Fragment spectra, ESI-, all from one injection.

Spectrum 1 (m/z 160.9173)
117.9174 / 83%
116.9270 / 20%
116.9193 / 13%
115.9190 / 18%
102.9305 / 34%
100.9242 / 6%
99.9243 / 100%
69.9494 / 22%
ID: Likely inorganic or metal-containing ion. The spectrum may be mixed. RT 21.8 min. CE 21.5.

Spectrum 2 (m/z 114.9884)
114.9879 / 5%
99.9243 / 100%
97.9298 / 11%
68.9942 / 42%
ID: Likely inorganic or metal-containing ion. A better scan would help confirm this. The spectrum may be mixed. RT 21.8 min. CE 21.5.

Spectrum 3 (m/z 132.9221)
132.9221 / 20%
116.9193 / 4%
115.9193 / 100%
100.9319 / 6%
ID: Likely inorganic or metal-containing ion. A better scan would help confirm this. RT 21.8 min. CE 21.5.

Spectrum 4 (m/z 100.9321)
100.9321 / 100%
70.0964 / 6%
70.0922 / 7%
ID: Likely inorganic or metal-containing ion. A better scan would help confirm this. RT 21.8 min. CE 21.5.

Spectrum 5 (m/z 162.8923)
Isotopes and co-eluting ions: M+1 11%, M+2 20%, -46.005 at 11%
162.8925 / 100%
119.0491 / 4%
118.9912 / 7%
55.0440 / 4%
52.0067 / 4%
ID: Likely inorganic or metal-containing ion. A better scan would help confirm this. RT 21.9 min. CE 21.5.

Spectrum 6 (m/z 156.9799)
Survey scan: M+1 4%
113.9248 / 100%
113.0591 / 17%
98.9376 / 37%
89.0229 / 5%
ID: Likely inorganic or metal-containing ion. RT 21.9 min. CE 21.5.

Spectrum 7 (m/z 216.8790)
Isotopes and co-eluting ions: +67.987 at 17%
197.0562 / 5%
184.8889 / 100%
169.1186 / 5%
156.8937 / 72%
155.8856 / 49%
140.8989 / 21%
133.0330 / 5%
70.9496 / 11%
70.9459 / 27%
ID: Likely inorganic or metal-containing ion. RT 21.8 min. CE 21.5.

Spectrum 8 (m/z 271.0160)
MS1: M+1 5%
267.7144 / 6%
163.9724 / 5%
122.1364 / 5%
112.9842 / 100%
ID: Likely inorganic or metal-containing ion. RT 21.8 min. CE 21.5.

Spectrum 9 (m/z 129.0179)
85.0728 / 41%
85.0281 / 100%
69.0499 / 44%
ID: Likely inorganic or metal-containing ion. A better scan would help confirm this. The spectrum may be mixed. RT 21.9 min. CE 21.5.

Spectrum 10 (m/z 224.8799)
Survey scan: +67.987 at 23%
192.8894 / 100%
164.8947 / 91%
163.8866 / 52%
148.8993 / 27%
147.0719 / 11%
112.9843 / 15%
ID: Likely inorganic or metal-containing ion. RT 21.9 min. CE 21.5.

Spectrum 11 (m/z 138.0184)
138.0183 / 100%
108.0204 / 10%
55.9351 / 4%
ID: Likely inorganic or metal-containing ion. A better scan would help confirm this. RT 21.8 min. CE 21.5.

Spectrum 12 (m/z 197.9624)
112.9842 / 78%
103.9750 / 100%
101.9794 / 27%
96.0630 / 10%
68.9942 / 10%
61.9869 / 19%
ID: Likely inorganic or metal-containing ion. RT 21.9 min. CE 21.5.

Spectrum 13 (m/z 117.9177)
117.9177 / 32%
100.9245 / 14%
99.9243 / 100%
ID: Likely inorganic or metal-containing ion. A better scan would help confirm this. The spectrum may be mixed. RT 21.9 min. CE 21.5.

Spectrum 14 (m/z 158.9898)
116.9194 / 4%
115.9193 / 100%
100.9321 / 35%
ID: Likely inorganic or metal-containing ion. The spectrum may be mixed. RT 21.9 min. CE 21.5.

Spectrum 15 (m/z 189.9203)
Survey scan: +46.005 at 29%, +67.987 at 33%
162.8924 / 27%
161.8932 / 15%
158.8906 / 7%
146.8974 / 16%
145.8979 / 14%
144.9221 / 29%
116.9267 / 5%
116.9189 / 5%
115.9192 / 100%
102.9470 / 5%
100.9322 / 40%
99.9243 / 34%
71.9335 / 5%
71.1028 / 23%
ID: Likely inorganic or metal-containing ion. RT 21.9 min. CE 21.5.

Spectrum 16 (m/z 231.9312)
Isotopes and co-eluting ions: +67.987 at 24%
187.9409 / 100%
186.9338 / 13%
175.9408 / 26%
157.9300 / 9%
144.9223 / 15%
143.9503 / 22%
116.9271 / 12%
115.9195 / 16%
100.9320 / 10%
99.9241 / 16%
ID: Likely inorganic or metal-containing ion. RT 21.9 min. CE 21.5.

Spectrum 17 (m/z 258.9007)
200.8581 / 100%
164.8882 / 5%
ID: Likely inorganic or metal-containing ion. RT 21.9 min. CE 21.5.

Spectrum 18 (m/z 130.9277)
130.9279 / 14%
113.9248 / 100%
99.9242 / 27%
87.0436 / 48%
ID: Likely inorganic or metal-containing ion. The spectrum may be mixed. RT 21.8 min. CE 21.5.

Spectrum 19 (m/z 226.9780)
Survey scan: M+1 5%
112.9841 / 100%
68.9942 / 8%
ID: Likely inorganic or metal-containing ion. A better scan would help confirm this. RT 21.9 min. CE 21.5.

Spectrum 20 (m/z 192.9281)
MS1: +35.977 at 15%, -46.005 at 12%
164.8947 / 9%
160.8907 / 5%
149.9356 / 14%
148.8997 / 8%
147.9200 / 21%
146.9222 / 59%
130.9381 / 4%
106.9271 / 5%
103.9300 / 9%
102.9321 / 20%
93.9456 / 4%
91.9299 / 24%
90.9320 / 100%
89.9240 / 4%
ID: Likely inorganic or metal-containing ion. RT 21.8 min. CE 21.5.

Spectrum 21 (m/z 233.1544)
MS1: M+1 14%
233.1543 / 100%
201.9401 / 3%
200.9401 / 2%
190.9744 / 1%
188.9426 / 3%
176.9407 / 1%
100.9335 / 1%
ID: Likely inorganic or metal-containing ion. A better scan would help confirm this. RT 21.9 min. CE 21.5.

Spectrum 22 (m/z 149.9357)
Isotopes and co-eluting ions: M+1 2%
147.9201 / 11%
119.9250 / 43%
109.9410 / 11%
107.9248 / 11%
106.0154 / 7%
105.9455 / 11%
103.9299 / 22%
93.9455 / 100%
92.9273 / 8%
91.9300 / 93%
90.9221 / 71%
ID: Likely inorganic or metal-containing ion. RT 21.9 min. CE 21.5.

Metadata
Sample origin: Solanum lycopersicum
Acquired on: Thermo Q Exactive Plus Orbitrap
Method: C30 reversed phase, negative mode
Material: roots
Strain: Moneymaker
Extract: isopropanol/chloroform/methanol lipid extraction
Treatment: hypoxia (48 h waterlogging)
Sample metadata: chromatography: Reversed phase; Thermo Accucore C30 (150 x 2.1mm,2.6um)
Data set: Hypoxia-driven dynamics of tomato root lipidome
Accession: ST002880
